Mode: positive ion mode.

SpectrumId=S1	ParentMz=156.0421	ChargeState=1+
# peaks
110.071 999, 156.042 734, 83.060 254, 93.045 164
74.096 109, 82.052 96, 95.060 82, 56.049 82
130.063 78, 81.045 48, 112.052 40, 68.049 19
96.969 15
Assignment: By mass alone: 93.045 C5H5N2+, 56.049 C3H6N+. Eluted at 0.6 min.

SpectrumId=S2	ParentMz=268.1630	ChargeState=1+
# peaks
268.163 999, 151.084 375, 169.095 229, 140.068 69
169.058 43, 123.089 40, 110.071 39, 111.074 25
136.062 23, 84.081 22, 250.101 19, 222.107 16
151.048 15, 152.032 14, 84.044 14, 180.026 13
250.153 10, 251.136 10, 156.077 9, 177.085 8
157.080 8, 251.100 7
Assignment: [M+Na]+ of C11H23N3O3; a weak lead is Lysylvaline, CC(C)C(NC(=O)C(N)CCCCN)C(=O)O or something close to it. Likely class: Carboxylic acids and derivatives. (p = 0.58). Eluted at 0.7 min.
Structure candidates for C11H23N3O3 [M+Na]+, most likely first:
- Lysylvaline, CC(C)C(NC(=O)C(N)CCCCN)C(=O)O: 0.22
- none of these: 0.78
Assigned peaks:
- 268.163 C11H23N3NaO3+ precursor
- 169.095 C6H14N2NaO2+
- 169.058 C5H10N2NaO3+
- 151.084 C6H12N2NaO+
- 140.068 C5H11NNaO2+
- 123.089 C5H12N2Na+
- 110.071 C5H8N3+
- 84.081 C5H10N+

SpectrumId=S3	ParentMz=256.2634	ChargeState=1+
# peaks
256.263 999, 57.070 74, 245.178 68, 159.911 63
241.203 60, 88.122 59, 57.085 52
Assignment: Best ion formula, uncertain: C16H34NO+. Eluted at 0.3 min.

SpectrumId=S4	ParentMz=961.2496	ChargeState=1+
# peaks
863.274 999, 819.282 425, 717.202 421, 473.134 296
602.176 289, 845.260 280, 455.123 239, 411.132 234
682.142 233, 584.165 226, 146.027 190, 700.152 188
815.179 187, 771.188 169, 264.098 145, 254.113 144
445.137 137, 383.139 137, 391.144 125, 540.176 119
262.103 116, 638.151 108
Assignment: Mass differences fit H3PO4 to 863.274. Eluted at 0.5 min.

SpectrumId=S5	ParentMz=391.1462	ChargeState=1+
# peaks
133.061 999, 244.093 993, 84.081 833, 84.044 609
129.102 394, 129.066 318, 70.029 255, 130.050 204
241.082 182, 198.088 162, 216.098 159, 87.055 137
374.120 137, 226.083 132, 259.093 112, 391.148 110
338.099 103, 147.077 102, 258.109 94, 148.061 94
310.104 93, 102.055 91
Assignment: [M+H]+ of C14H22N4O9; a weak lead is Asp-Gln-Glu, NC(=O)CCC(NC(=O)C(N)CC(=O)O)C(=O)NC(CCC(=O)O)C(=O)O or something close to it. (p = 0.51). Eluted at 0.5 min.
Assigned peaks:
- 391.148 C14H23N4O9+ precursor
- 338.099 C14H16N3O7+
- 310.104 C13H16N3O6+
- 259.093 C10H15N2O6+
- 258.109 C10H16N3O5+
- 244.093 C9H14N3O5+
- 241.082 C10H13N2O5+
- 226.083 C9H12N3O4+
- 216.098 C8H14N3O4+
- 198.088 C8H12N3O3+
- 148.061 C5H10NO4+
- 147.077 C5H11N2O3+
- 133.061 C4H9N2O3+
- 130.050 C5H8NO3+
- 129.102 C6H13N2O+
- 129.066 C5H9N2O2+
- 102.055 C4H8NO2+
- 87.055 C3H7N2O+
- 84.081 C5H10N+
- 84.044 C4H6NO+
- 70.029 C3H4NO+

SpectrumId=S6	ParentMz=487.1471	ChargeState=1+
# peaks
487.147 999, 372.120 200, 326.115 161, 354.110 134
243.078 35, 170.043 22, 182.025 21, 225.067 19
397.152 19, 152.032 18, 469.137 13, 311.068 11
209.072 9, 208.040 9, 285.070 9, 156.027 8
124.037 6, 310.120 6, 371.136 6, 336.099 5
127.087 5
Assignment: Ion C17H28N4NaO9S+, likely [M+Na]+ of C17H28N4O9S; structure open. Likely class: Polypeptides. Another ion of the same compound would help confirm this. (p = 0.89). Eluted at 0.7 min.
Assigned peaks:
- 487.147 C17H28N4NaO9S+ precursor
- 469.137 C17H26N4NaO8S+
- 397.152 C15H26N4NaO5S+
- 372.120 C13H23N3NaO6S+
- 354.110 C13H21N3NaO5S+
- 326.115 C12H21N3NaO4S+
- 311.068 C11H16N2NaO5S+
- 209.072 C8H14N2NaOS+
- 208.040 C8H11NNaO2S+
- 182.025 C6H9NNaO2S+
- 170.043 C5H9NNaO4+
- 156.027 C4H7NNaO4+
- 152.032 C5H7NNaO3+

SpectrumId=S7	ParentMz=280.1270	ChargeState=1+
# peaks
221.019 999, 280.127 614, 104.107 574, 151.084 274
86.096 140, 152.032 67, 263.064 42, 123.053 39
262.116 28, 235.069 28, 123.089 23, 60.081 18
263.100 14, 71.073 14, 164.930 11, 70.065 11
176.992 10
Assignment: Composition C11H19N3NaO4+; not identified further. Another ion of the same compound would help confirm this. Eluted at 0.6 min.

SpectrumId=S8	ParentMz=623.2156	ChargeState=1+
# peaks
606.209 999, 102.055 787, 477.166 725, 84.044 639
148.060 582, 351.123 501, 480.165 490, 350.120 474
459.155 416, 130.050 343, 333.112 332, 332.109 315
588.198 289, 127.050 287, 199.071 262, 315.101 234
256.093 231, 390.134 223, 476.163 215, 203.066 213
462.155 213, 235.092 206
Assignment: Ion C22H35N6O15+, likely [M+H]+ of C22H34N6O15; structure open. Likely class: Polypeptides. This scan alone may not settle the call. (p = 0.92). Eluted at 0.5 min.
Structure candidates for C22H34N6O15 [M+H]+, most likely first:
- NCC(=O)NC(CO)C(=O)NC(CCC(=O)O)C(=O)NC(CC(=O)O)C(=O)NC(CO)C(=O)NC(CCC(=O)O)C(=O)O (in silico): 0.18
- none of these: 0.82
Assigned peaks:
- 477.166 C14H29N4O14+
- 476.163 C17H26N5O11+
- 462.155 C14H28N3O14+
- 350.120 C12H20N3O9+
- 332.109 C12H18N3O8+
- 256.093 C10H14N3O5+
- 235.092 C8H15N2O6+
- 203.066 C7H11N2O5+
- 199.071 C8H11N2O4+
- 148.060 C5H10NO4+
- 130.050 C5H8NO3+
- 127.050 C5H7N2O2+
- 102.055 C4H8NO2+
- 84.044 C4H6NO+

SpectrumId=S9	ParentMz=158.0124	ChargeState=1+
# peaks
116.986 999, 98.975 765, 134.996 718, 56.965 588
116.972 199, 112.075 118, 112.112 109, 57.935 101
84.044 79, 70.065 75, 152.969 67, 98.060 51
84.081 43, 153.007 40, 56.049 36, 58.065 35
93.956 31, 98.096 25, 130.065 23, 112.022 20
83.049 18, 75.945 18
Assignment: Probably not a sample metabolite as such: calcium adduct ion, CaC4H8NO3+. (p = 0.71). Eluted at 0.0 min.

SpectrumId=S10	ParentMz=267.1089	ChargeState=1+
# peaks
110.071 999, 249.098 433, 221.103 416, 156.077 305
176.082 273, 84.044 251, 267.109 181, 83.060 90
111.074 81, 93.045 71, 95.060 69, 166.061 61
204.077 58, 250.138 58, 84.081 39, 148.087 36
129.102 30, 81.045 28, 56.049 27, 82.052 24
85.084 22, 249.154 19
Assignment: [M+H]+ of C11H14N4O4; a weak lead is O=C1CCC(C(=O)NC(Cc2cnc[nH]2)C(=O)O)N1 or something close to it. Likely class: Carboxylic acids and derivatives. (p = 0.62). Eluted at 0.7 min.
Structure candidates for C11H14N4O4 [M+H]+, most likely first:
- O=C1CCC(C(=O)NC(Cc2cnc[nH]2)C(=O)O)N1: 0.62
- none of these: 0.38
Assigned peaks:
- 267.109 C11H15N4O4+ precursor
- 249.098 C11H13N4O3+
- 221.103 C10H13N4O2+
- 204.077 C10H10N3O2+
- 176.082 C9H10N3O+
- 166.061 C7H8N3O2+
- 156.077 C6H10N3O2+
- 110.071 C5H8N3+
- 95.060 C5H7N2+
- 93.045 C5H5N2+
- 84.044 C4H6NO+
- 83.060 C4H7N2+

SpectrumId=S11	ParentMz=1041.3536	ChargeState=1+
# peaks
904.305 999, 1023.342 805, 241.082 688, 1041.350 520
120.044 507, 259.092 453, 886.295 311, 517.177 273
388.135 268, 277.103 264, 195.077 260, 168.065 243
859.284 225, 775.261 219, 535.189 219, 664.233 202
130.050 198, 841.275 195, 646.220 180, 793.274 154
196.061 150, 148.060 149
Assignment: Mass differences fit H2O to 1023.342. By mass alone: 168.065 C8H10NO3+, 148.060 C5H10NO4+, 130.050 C5H8NO3+. Eluted at 0.4 min.

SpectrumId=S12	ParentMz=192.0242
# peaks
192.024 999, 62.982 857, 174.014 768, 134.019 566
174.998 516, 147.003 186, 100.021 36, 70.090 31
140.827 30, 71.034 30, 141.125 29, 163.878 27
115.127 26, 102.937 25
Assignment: Mass differences fit NH3 to 174.998, H2O to 174.014, CH3NO to 147.003, C5H7NO3 to 62.982. Eluted at 0.6 min.

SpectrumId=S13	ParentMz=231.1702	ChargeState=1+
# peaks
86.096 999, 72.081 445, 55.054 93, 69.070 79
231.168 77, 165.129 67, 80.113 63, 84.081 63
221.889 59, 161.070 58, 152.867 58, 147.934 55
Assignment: [M+H]+ of C11H22N2O3; a weak lead is H-Ile-Val-OH, CCC(C)C(N)C(=O)NC(C(=O)O)C(C)C or something close to it. Likely class: Carboxylic acids and derivatives. (p = 0.55). Eluted at 0.4 min.
Structure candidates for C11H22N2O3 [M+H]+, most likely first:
- H-Ile-Val-OH, CCC(C)C(N)C(=O)NC(C(=O)O)C(C)C: 0.25
- Leucylvaline, CC(C)CC(N)C(=O)NC(C(=O)O)C(C)C: 0.06
- none of these: 0.69
Assigned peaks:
- 231.168 C11H23N2O3+ precursor
- 86.096 C5H12N+
- 84.081 C5H10N+
- 72.081 C4H10N+
- 69.070 C5H9+
- 55.054 C4H7+

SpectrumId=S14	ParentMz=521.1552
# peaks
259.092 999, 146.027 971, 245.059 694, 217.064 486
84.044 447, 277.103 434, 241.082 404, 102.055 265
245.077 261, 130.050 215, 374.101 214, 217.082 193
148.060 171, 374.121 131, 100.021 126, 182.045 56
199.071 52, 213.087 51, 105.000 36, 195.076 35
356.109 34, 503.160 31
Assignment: By mass alone: 148.060 C5H10NO4+, 130.050 C5H8NO3+, 102.055 C4H8NO2+, 84.044 C4H6NO+. Commonly read as 84.044 (glutamate or glutamine fragment), though other structures fit. Eluted at 0.5 min.

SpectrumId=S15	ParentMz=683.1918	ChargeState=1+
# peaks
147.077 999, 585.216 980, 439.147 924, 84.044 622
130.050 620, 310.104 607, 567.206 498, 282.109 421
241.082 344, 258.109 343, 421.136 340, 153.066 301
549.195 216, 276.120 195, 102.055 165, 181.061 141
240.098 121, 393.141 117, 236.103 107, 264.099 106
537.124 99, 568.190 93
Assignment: By mass alone: 153.066 C7H9N2O2+, 147.077 C5H11N2O3+, 130.050 C5H8NO3+, 102.055 C4H8NO2+, 84.044 C4H6NO+. Commonly read as 84.044 (glutamate or glutamine fragment), though other structures fit. Eluted at 0.5 min.

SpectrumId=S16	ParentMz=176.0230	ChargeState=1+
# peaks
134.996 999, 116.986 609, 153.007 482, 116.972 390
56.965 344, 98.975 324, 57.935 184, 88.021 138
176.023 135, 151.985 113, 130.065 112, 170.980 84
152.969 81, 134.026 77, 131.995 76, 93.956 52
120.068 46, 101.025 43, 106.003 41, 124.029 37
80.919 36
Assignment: Reads as inorganic or metal-containing ion. (p = 0.80). Eluted at 0.1 min.

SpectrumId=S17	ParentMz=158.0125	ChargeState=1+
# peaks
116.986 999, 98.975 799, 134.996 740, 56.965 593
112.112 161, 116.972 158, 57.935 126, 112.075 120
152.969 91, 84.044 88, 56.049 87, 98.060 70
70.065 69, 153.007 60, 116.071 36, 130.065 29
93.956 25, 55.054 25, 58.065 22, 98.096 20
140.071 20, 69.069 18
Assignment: Probably not a sample metabolite as such: calcium adduct ion, CaC4H8NO3+. (p = 0.71). Eluted at 0.4 min.

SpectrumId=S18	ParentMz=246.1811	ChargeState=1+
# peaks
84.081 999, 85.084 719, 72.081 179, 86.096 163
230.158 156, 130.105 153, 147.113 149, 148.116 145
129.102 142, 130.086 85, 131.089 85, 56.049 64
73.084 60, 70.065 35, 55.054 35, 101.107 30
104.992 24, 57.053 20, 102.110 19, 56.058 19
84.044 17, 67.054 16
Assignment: [M+H]+ of C11H23N3O3; a weak lead is Lysylvaline, CC(C)C(NC(=O)C(N)CCCCN)C(=O)O or something close to it. Likely class: Carboxylic acids and derivatives. (p = 0.57). Eluted at 0.7 min.
Structure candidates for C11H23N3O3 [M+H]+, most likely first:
- Lysylvaline, CC(C)C(NC(=O)C(N)CCCCN)C(=O)O: 0.23
- none of these: 0.77
Assigned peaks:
- 147.113 C6H15N2O2+
- 130.086 C6H12NO2+
- 129.102 C6H13N2O+
- 86.096 C5H12N+
- 84.081 C5H10N+
- 72.081 C4H10N+
- 56.049 C3H6N+

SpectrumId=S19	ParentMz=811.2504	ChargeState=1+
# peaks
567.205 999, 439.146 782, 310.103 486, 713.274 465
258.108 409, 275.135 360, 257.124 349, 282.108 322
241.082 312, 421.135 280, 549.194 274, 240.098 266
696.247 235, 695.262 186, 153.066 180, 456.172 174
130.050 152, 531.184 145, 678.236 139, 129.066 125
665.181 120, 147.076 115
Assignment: Mass differences fit H3PO4 to 713.274. By mass alone: 153.066 C7H9N2O2+, 147.076 C5H11N2O3+, 130.050 C5H8NO3+, 129.066 C5H9N2O2+. Eluted at 0.5 min.

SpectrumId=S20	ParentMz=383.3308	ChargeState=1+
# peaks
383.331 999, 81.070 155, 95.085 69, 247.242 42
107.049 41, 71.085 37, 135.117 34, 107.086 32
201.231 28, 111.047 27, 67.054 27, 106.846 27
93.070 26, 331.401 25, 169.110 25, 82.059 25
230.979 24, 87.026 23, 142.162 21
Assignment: Best ion formula, uncertain: C27H43O+. (p = 0.90). Eluted at 0.1 min.
Structure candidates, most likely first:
- 3,5-cholestadien-7-one, CC(C)CCCC(C)C1CCC2C3C(=O)C=C4C=CCCC4(C)C3CCC12C as [M+H]+: 0.16
- 4beta,24S-dihydroxycholesterol, CC(C)C(O)CCC(C)C1CCC2C3CC=C4C(O)C(O)CCC4(C)C3CCC12C as [M+H-2H2O]+: 0.06
- CC(C)CCCC(C)C1CCC2C3C(C=O)=C4C=CCCC4(C)C3CCC12C as [M+H]+: 0.05
- none of these: 0.73
Assigned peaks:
- 383.331 C27H43O+ precursor
- 247.242 C18H31+
- 135.117 C10H15+
- 107.086 C8H11+
- 107.049 C7H7O+
- 95.085 C7H11+
- 93.070 C7H9+
- 81.070 C6H9+
- 71.085 C5H11+
- 67.054 C5H7+

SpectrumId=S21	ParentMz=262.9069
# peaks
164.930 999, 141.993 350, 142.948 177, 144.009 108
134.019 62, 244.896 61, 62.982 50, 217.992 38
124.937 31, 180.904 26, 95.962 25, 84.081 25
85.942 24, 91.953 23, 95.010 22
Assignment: Reads as inorganic or metal-containing ion. (p = 0.80). Eluted at 0.5 min.

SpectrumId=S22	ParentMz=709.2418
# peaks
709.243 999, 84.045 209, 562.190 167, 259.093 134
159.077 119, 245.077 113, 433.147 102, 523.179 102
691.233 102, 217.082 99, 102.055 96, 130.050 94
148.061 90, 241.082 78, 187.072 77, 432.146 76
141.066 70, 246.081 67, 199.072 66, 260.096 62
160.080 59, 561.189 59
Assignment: By mass alone: 141.066 C6H9N2O2+, 102.055 C4H8NO2+, 84.045 C4H6NO+. Commonly read as 84.045 (glutamate or glutamine fragment), though other structures fit. Eluted at 0.5 min.

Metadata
Organism or sample type: Bifidobacterium longum
Instrument: Orbitrap Fusion Lumos
Preparation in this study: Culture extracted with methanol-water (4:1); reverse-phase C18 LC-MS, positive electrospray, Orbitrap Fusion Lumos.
This injection: time: 8 hours; extract: methanol-water (4:1); treatment: cholic acid and deoxycholic acid without GR-7; material: culture; method: C18 reverse phase, positive ESI, Orbitrap Fusion Lumos
Title: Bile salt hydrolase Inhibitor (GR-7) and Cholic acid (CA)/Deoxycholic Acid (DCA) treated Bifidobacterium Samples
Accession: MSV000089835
